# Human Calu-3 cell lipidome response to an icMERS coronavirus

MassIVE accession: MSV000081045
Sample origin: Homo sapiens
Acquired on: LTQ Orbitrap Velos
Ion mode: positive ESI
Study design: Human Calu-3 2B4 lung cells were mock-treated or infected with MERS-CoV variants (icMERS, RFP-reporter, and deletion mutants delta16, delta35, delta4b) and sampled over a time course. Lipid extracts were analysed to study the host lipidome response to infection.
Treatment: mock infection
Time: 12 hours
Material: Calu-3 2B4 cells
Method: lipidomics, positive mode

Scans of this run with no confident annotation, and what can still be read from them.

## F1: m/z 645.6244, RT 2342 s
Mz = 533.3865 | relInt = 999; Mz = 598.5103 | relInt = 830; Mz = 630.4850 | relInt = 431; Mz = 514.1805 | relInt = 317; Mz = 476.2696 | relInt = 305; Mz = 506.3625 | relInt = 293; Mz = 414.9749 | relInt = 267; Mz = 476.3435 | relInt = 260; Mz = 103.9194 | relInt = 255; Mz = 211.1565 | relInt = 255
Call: Best ion formula, uncertain: C40H82N2NaO2+. Another ion of the same compound would help confirm this.

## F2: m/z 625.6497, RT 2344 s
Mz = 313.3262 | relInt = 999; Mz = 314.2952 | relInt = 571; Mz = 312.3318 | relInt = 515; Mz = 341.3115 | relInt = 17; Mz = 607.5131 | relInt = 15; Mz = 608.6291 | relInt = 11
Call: Best ion formula, uncertain: C40H83N2O2+. What was isolated is the M+2 isotope of that ion.

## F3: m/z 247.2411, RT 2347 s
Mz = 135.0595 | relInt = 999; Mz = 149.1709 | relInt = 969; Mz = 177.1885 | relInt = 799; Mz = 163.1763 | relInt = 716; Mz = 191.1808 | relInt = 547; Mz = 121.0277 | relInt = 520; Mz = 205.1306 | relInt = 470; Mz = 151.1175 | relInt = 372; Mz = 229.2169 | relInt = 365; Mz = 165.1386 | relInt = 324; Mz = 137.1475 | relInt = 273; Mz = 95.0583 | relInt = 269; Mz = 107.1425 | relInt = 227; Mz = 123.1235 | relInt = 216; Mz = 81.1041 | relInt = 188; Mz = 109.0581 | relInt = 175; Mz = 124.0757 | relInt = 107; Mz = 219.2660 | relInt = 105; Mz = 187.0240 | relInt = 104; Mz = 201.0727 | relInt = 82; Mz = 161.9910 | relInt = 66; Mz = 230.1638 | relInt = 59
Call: The ion is C18H31+. This scan alone may not settle the call. Much of the strong signal is not assigned to this ion.

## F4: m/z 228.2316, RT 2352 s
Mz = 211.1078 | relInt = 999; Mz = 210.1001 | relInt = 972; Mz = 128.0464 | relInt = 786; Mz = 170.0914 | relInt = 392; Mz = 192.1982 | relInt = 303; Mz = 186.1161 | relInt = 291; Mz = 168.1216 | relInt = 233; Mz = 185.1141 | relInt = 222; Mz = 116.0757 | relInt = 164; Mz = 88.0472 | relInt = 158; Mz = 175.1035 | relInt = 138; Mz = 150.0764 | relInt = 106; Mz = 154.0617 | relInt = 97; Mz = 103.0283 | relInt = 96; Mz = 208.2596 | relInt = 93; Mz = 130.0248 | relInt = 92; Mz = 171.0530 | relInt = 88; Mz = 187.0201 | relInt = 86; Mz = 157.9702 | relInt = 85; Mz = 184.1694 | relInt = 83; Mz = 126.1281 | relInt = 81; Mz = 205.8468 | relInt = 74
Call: Best ion formula, uncertain: C14H30NO+. Much of the strong signal is not assigned to this ion.

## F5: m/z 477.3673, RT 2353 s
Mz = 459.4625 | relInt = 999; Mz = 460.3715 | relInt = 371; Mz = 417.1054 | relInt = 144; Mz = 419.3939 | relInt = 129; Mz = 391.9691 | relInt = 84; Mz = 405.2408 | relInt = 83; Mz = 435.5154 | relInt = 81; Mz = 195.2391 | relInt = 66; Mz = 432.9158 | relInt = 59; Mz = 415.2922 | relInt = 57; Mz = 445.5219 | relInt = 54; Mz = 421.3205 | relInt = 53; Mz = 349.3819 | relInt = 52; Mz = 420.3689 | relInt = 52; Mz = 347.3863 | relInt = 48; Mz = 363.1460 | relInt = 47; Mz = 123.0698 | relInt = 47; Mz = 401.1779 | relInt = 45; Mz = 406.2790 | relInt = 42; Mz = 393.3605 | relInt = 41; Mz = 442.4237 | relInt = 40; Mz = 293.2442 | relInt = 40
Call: Best ion formula, uncertain: C28H49N2O4+. This scan alone may not settle the call.

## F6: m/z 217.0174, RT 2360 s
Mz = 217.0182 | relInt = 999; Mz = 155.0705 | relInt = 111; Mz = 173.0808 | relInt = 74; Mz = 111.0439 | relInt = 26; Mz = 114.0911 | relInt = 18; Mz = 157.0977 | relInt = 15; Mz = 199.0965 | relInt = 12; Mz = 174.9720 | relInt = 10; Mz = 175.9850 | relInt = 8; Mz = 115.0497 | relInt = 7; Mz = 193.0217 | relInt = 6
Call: Not annotated.

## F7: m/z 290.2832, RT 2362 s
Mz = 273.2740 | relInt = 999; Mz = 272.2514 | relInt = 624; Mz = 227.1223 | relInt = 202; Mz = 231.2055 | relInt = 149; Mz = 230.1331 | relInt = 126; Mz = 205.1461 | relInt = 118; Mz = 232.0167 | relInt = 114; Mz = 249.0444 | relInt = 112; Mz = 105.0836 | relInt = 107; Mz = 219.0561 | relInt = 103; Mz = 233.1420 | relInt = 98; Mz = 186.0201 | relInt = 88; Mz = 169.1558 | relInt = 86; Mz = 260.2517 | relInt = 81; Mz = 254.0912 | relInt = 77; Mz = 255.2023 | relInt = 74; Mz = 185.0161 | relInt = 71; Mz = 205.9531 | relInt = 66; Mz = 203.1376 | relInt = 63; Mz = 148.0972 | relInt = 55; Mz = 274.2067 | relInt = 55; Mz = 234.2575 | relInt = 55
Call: Best ion formula, uncertain: C20H36N+.

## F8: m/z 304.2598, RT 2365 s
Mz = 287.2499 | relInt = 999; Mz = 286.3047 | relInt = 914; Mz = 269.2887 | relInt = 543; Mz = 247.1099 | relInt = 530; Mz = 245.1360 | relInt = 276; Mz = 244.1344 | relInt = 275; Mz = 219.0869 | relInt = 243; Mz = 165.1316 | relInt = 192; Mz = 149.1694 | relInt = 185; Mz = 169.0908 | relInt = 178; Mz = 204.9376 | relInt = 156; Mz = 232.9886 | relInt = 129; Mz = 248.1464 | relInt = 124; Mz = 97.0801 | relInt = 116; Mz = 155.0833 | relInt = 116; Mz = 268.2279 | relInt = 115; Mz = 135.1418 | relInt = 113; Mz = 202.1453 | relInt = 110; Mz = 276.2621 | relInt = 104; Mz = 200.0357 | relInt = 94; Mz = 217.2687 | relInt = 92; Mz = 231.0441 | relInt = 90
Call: The ion is C18H35NNaO+. Another ion of the same compound would help confirm this. Much of the strong signal is not assigned to this ion.

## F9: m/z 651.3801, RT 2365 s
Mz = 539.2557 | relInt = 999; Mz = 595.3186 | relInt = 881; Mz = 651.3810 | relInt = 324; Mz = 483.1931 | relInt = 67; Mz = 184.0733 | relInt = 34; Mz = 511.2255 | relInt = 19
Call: Losses from the precursor: C4H8 to 595.3186. Ranked ion formulas (unconfirmed): C39H56O6P+ 0.22.

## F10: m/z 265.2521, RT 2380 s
Mz = 265.2526 | relInt = 999 | annotation = C18H33O+ (precursor); Mz = 222.9771 | relInt = 317; Mz = 223.9785 | relInt = 264; Mz = 247.2423 | relInt = 222 | annotation = C18H31+ loss of H2O; Mz = 97.1011 | relInt = 182 | annotation = C7H13+; Mz = 95.0854 | relInt = 155 | annotation = C7H11+; Mz = 109.1011 | relInt = 133 | annotation = C8H13+; Mz = 135.1169 | relInt = 126 | annotation = C10H15+; Mz = 149.1326 | relInt = 96 | annotation = C11H17+; Mz = 111.1168 | relInt = 93 | annotation = C8H15+; Mz = 121.1013 | relInt = 92 | annotation = C9H13+; Mz = 111.0806 | relInt = 67 | annotation = C7H11O+; Mz = 123.1169 | relInt = 61 | annotation = C9H15+; Mz = 163.1485 | relInt = 54 | annotation = C12H19+; Mz = 97.0646 | relInt = 50 | annotation = C6H9O+; Mz = 137.1326 | relInt = 43 | annotation = C10H17+; Mz = 107.0854 | relInt = 40 | annotation = C8H11+; Mz = 125.0963 | relInt = 35 | annotation = C8H13O+; Mz = 177.1636 | relInt = 34 | annotation = C13H21+ loss of C5H12O; Mz = 139.1118 | relInt = 32 | annotation = C9H15O+; Mz = 165.1641 | relInt = 29 | annotation = C12H21+; Mz = 151.1478 | relInt = 28 | annotation = C11H19+
Call: The ion is C18H33O+.

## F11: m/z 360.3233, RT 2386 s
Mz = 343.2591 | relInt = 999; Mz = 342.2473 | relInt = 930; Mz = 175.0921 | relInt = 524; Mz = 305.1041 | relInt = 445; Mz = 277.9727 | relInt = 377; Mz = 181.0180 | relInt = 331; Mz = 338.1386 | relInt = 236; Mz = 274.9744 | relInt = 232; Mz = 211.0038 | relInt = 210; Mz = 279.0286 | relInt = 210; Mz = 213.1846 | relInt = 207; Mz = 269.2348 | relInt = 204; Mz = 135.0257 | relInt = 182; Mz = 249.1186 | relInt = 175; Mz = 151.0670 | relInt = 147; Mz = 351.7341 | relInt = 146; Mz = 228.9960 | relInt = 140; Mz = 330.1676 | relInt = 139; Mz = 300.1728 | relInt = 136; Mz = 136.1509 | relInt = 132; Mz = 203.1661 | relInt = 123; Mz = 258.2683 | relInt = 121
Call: The ion is C22H43NNaO+. Another ion of the same compound would help confirm this.

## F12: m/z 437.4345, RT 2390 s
Mz = 109.1012 | relInt = 999 | annotation = C8H13+; Mz = 123.1169 | relInt = 670 | annotation = C9H15+; Mz = 111.1168 | relInt = 667 | annotation = C8H15+; Mz = 97.1011 | relInt = 657 | annotation = C7H13+; Mz = 151.1484 | relInt = 541 | annotation = C11H19+; Mz = 137.1326 | relInt = 443 | annotation = C10H17+; Mz = 95.0853 | relInt = 417 | annotation = C7H11+; Mz = 125.1326 | relInt = 300 | annotation = C9H17+; Mz = 165.1639 | relInt = 233 | annotation = C12H21+; Mz = 365.3420 | relInt = 185 | annotation = C24H45O2+ loss of C5H12; Mz = 149.1326 | relInt = 175 | annotation = C11H17+; Mz = 337.3466 | relInt = 165 | annotation = C23H45O+; Mz = 127.1119 | relInt = 164 | annotation = C8H15O+; Mz = 381.2918 | relInt = 156; Mz = 347.3317 | relInt = 150; Mz = 191.1795 | relInt = 137 | annotation = C14H23+; Mz = 179.1796 | relInt = 137 | annotation = C13H23+; Mz = 135.1169 | relInt = 123 | annotation = C10H15+; Mz = 329.3211 | relInt = 120; Mz = 239.2379 | relInt = 117 | annotation = C16H31O+; Mz = 419.3904 | relInt = 115; Mz = 121.1013 | relInt = 102 | annotation = C9H13+
Call: C29H57O2+; most likely C29H56O2 as [M+H]+. No structure assigned.

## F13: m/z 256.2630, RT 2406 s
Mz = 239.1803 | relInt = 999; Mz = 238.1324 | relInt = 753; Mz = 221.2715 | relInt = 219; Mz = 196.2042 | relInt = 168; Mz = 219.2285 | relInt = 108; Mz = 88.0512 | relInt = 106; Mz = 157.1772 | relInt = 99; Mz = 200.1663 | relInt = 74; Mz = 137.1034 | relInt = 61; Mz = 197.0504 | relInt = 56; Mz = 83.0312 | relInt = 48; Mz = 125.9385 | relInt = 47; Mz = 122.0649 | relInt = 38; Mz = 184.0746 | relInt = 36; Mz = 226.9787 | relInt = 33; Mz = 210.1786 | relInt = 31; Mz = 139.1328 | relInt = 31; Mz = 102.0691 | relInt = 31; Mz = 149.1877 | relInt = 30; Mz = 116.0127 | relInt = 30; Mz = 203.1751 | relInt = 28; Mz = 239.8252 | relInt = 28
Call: Best ion formula, uncertain: C16H34NO+. Much of the strong signal is not assigned to this ion.

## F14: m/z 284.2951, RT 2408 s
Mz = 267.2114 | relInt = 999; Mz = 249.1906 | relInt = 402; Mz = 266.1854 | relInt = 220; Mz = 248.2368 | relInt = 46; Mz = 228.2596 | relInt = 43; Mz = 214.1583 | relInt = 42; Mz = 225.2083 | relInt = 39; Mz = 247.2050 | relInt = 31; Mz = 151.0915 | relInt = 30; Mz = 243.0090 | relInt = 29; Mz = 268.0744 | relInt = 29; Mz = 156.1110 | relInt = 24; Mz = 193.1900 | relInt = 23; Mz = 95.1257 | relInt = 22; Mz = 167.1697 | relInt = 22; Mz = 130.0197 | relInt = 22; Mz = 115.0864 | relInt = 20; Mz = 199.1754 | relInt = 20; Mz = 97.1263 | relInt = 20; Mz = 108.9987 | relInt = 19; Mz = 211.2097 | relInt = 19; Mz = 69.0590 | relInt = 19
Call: Best ion formula, uncertain: C18H38NO+. This scan alone may not settle the call. Much of the strong signal is not assigned to this ion.

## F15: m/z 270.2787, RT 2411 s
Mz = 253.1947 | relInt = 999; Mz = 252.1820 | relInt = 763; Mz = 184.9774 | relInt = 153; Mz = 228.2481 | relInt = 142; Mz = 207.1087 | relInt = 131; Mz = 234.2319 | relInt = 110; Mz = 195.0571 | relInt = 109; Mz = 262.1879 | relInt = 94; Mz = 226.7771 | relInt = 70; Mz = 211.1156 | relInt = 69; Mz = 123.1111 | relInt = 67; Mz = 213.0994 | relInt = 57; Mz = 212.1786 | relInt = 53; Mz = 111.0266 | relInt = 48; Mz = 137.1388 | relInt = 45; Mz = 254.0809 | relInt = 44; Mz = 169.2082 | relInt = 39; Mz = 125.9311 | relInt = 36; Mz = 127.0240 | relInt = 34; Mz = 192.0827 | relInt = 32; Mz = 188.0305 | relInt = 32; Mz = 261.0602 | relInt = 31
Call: Best ion formula, uncertain: C17H36NO+. This scan alone may not settle the call. Much of the strong signal is not assigned to this ion.

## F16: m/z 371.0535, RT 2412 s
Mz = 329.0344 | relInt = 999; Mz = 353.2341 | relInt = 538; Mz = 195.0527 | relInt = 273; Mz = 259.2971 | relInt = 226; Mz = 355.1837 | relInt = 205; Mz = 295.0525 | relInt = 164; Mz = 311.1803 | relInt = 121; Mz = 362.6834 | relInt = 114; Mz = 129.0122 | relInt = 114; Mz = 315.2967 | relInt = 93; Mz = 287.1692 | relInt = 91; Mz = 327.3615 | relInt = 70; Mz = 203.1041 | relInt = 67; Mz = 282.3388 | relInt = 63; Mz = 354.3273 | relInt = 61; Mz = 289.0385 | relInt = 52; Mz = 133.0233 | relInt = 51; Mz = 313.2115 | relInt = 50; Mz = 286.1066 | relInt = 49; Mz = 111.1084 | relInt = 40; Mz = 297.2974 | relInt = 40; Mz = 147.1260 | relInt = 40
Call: Reads as metal adduct ion. This scan alone may not settle the call.

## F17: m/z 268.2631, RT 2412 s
Mz = 268.2638 | relInt = 999 | annotation = C17H34NO+ (precursor); Mz = 233.2268 | relInt = 184 | annotation = C17H29+ loss of H2O + NH3; Mz = 251.2372 | relInt = 172 | annotation = C17H31O+ loss of NH3; Mz = 227.9258 | relInt = 89; Mz = 237.9215 | relInt = 51; Mz = 97.1011 | relInt = 49 | annotation = C7H13+; Mz = 135.1171 | relInt = 45 | annotation = C10H15+; Mz = 114.0915 | relInt = 38 | annotation = C6H12NO+; Mz = 149.1328 | relInt = 31; Mz = 163.1484 | relInt = 27; Mz = 109.1010 | relInt = 25 | annotation = C8H13+; Mz = 142.1231 | relInt = 25 | annotation = C8H16NO+; Mz = 111.1171 | relInt = 25 | annotation = C8H15+; Mz = 156.1387 | relInt = 23 | annotation = C9H18NO+; Mz = 121.1014 | relInt = 23 | annotation = C9H13+; Mz = 128.1073 | relInt = 22 | annotation = C7H14NO+; Mz = 95.0852 | relInt = 22 | annotation = C7H11+; Mz = 177.1648 | relInt = 22; Mz = 153.1280 | relInt = 19 | annotation = C10H17O+; Mz = 100.0758 | relInt = 19 | annotation = C5H10NO+; Mz = 125.0958 | relInt = 17 | annotation = C8H13O+; Mz = 97.0648 | relInt = 17 | annotation = C6H9O+
Call: Tentatively the lipid FA 17:1 amide (C17H33NO, [M+H]+).

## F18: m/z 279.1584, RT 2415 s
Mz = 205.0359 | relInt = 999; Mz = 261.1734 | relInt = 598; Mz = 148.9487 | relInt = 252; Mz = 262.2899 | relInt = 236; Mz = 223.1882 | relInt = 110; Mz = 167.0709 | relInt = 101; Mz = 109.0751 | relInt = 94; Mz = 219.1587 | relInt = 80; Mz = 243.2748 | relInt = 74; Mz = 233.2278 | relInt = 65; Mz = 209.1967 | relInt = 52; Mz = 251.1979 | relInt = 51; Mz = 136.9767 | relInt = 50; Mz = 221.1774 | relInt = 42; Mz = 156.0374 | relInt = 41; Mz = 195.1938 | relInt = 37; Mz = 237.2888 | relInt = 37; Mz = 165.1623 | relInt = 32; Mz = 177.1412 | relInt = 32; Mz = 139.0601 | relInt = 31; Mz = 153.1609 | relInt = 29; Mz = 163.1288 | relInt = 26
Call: Best ion formula, uncertain: C16H23O4+. Much of the strong signal is not assigned to this ion.

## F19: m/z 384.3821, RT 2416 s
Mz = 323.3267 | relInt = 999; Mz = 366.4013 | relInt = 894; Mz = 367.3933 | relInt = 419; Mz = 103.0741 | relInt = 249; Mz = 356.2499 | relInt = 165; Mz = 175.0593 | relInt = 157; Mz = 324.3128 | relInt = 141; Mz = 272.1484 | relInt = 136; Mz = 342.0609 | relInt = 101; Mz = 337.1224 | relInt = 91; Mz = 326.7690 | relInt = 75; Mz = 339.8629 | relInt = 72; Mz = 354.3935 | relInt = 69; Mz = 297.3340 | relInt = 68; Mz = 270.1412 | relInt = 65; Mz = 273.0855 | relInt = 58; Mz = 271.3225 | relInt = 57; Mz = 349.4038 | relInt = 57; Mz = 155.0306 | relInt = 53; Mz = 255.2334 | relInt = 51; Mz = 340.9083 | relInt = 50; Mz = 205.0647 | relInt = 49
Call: Best ion formula, uncertain: C24H50NO2+. Much of the strong signal is not assigned to this ion.

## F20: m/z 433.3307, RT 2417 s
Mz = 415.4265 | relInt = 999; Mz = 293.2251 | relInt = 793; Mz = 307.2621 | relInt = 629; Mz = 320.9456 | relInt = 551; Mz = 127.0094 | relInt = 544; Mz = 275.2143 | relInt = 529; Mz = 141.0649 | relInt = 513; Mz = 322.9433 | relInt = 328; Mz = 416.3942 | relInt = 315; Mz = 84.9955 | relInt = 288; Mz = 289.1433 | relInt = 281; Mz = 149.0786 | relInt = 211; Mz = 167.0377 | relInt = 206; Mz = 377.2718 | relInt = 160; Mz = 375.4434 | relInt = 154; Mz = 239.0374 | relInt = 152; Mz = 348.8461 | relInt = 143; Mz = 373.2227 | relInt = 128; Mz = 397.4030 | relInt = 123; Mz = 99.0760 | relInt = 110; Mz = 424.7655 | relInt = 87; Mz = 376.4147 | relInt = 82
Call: Best ion formula, uncertain: C27H45O4+. This scan alone may not settle the call. Much of the strong signal is not assigned to this ion.

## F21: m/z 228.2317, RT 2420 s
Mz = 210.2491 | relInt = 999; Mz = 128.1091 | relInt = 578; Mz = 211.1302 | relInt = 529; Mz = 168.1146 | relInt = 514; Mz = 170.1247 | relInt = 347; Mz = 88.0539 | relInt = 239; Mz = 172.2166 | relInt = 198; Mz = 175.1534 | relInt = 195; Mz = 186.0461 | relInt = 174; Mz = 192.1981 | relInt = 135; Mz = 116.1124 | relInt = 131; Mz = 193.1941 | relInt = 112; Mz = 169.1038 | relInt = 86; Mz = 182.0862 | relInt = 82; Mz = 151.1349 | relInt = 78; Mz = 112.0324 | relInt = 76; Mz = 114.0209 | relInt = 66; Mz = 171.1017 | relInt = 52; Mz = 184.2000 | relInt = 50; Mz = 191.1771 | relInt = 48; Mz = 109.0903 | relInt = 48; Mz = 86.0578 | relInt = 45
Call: Best ion formula, uncertain: C14H30NO+. Much of the strong signal is not assigned to this ion.

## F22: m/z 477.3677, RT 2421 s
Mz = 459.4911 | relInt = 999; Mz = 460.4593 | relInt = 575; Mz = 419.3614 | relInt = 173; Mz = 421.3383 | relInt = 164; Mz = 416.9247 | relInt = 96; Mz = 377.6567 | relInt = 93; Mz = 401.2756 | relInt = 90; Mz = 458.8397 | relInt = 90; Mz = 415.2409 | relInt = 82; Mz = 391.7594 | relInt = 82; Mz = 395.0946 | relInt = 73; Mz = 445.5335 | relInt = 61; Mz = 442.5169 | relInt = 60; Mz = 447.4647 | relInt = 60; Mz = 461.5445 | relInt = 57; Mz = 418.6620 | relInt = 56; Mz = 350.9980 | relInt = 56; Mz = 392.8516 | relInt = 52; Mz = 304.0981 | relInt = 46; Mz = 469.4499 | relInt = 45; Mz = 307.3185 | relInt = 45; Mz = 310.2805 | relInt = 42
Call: Best ion formula, uncertain: C28H49N2O4+. This scan alone may not settle the call.
